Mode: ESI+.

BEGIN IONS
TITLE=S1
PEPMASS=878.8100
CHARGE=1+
551.5417 136
577.5399 985
578.5526 372
579.5447 999
604.6346 121 C41H82NO+
605.5836 925 C40H77O3+
607.5786 55
761.7255 45
793.4863 57
861.8347 180
END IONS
Tentative composition C55H108NO6+. This scan alone may not settle the call. Retention time: 81.6 min.

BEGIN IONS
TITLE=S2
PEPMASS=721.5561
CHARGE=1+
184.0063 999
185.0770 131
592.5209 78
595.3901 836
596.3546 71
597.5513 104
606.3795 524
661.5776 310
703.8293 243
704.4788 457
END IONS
Tentative composition C42H78N2O5P+. This scan alone may not settle the call. Much of the strong signal is not assigned to this ion. Retention time: 81.7 min.

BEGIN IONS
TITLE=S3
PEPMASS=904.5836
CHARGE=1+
577.5884 153 C39H77O2+
603.6686 312
604.6305 129
605.6415 999
606.7432 66
631.5609 143 C41H75O4+
819.6066 162
845.9052 42
886.7500 29
887.8970 315
END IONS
Tentative composition C47H87NO13P+. Retention time: 81.9 min.

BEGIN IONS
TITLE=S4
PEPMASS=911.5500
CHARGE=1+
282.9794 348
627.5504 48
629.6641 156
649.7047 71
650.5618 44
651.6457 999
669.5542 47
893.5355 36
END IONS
Tentative composition C47H85NaO13P+. This scan alone may not settle the call. Retention time: 82.2 min.

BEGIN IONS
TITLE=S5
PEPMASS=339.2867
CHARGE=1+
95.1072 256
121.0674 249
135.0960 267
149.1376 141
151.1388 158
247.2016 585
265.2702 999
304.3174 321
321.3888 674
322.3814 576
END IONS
Ion formula C21H39O3+; adduct and structure open. This scan alone may not settle the call. Much of the strong signal is not assigned to this ion. Retention time: 82.5 min.

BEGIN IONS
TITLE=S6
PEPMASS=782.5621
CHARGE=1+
184.0342 182 C8H8O5+•
495.5488 29
509.4415 94
523.5125 112
537.5704 82
551.5649 29
599.6168 206
641.6650 61
723.5496 999 C42H78NO6P+•
724.5786 129
END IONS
Likely the lipid PC 36:4 (C44H80NO8P, [M+H]+). Retention time: 82.6 min.

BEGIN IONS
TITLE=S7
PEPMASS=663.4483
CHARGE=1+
120.9358 21
311.2775 21
383.1369 138 C22H24O4P+
439.1996 511 C26H32O4P+
495.2611 999 C30H40O4P+ loss of C12H24
551.3245 162 C34H48O4P+ loss of C8H16
557.3668 20
END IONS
[M+H]+ of C42H63O4P; probably Tris(2,4-di-tert-butylphenyl)phosphate, CC(C)(C)c1ccc(OP(=O)(Oc2ccc(C(C)(C)C)cc2C(C)(C)C)Oc2ccc(C(C)(C)C)cc2C(C)(C)C)c(C(C)(C)C)c1 or a near isomer. Class: Organic phosphoric acids and derivatives. Retention time: 82.7 min.
Possible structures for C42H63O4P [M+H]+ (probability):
Tris(2,4-di-tert-butylphenyl)phosphate, CC(C)(C)c1ccc(OP(=O)(Oc2ccc(C(C)(C)C)cc2C(C)(C)C)Oc2ccc(C(C)(C)C)cc2C(C)(C)C)c(C(C)(C)C)c1: 43%
tris(3,5-ditert-butylphenyl) phosphate, CC(C)(C)c1cc(OP(=O)(Oc2cc(C(C)(C)C)cc(C(C)(C)C)c2)Oc2cc(C(C)(C)C)cc(C(C)(C)C)c2)cc(C(C)(C)C)c1: 3%
not listed: 54%

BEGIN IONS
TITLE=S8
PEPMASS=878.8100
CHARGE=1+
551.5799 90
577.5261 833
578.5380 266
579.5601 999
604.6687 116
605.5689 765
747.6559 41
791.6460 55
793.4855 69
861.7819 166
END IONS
Ion formula C55H108NO6+; adduct and structure open. This scan alone may not settle the call. Retention time: 82.8 min.

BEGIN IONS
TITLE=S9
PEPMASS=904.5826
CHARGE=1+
299.0379 36
577.5992 260
603.6465 424
604.6816 172
605.5847 999 C43H75N+•
606.4915 32
631.6122 167
768.5399 40
819.4254 85
887.7817 234
END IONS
Tentative composition C47H87NO13P+. Retention time: 83.0 min.

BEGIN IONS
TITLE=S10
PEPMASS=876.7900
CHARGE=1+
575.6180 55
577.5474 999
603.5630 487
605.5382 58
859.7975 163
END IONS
Tentative composition C55H106NO6+. This scan alone may not settle the call. Retention time: 83.2 min.

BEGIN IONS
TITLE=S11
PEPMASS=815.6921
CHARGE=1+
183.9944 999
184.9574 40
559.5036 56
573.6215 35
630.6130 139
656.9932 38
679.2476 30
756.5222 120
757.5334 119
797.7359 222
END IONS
Tentative composition C47H96N2O6P+. Retention time: 83.4 min.

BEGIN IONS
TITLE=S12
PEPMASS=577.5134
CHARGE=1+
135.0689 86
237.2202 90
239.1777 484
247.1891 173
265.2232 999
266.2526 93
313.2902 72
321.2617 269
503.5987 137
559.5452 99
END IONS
Tentative composition C37H69O4+. This scan alone may not settle the call. Retention time: 83.5 min.

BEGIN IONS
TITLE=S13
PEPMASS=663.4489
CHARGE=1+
91.0741 22
95.0847 40
109.1006 25
283.8040 21
383.1366 107 C22H24O4P+
439.1989 567 C26H32O4P+
495.2612 999 C30H40O4P+ loss of C12H24
551.3234 206 C34H48O4P+ loss of C8H16
607.3737 30
621.9627 23
END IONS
[M+H]+ of C42H63O4P; probably Tris(2,4-di-tert-butylphenyl)phosphate, CC(C)(C)c1ccc(OP(=O)(Oc2ccc(C(C)(C)C)cc2C(C)(C)C)Oc2ccc(C(C)(C)C)cc2C(C)(C)C)c(C(C)(C)C)c1 or a near isomer. Retention time: 83.7 min.
Possible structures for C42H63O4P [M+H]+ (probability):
Tris(2,4-di-tert-butylphenyl)phosphate, CC(C)(C)c1ccc(OP(=O)(Oc2ccc(C(C)(C)C)cc2C(C)(C)C)Oc2ccc(C(C)(C)C)cc2C(C)(C)C)c(C(C)(C)C)c1: 43%
tris(3,5-ditert-butylphenyl) phosphate, CC(C)(C)c1cc(OP(=O)(Oc2cc(C(C)(C)C)cc(C(C)(C)C)c2)Oc2cc(C(C)(C)C)cc(C(C)(C)C)c2)cc(C(C)(C)C)c1: 3%
not listed: 54%

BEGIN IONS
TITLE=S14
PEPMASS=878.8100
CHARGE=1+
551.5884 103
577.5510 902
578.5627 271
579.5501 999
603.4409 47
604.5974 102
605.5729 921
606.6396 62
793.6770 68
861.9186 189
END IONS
Tentative composition C55H108NO6+. Retention time: 83.8 min.

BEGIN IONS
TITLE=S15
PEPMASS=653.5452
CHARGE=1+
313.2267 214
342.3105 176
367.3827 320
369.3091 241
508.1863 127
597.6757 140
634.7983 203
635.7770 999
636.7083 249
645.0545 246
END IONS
Tentative composition C43H73O4+. Much of the strong signal is not assigned to this ion. Retention time: 83.8 min.

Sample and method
Organism or sample type: Homo sapiens
Acquired on: LTQ Orbitrap Velos
Preparation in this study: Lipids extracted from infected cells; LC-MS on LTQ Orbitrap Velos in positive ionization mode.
Sample metadata: material: cells; strain: 2B4; treatment: icSARS-CoV delta ORF6 mutant infection; method: lipidomics, positive ionization, LTQ Orbitrap Velos; time: 48 h post-infection; dose: MOI 5
Data set: Lipidomics charactarization of SARS infected 2B4 cells positive ionization
